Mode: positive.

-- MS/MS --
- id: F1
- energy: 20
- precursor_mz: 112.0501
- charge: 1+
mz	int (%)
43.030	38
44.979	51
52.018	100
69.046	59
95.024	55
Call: Ion C4H6N3O+, likely [M+H]+ of C4H5N3O; structure open. Retention 319 s.
Structure candidates for C4H5N3O [M+H]+, most likely first: Cytosine, N=c1ccnc(O)[nH]1 (0.26); 1-aminoprop-2-ynylideneurea, C#CC(N)=NC(N)=O (0.05); none of these (0.69)
Fragment ions: 52.018 = C3H2N+; 95.024 = C4H3N2O+

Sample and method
Species: Homo sapiens
Instrument: Bruker TIMS tof MS
Material: urine
Extract: FASP residue (concentrate)
Sample metadata: chromatography: Reversed phase; Bruker Intensity Solo 1.8 C18-2 (2.1 × 100 mm 1.8 μm 90 Å)
Dataset: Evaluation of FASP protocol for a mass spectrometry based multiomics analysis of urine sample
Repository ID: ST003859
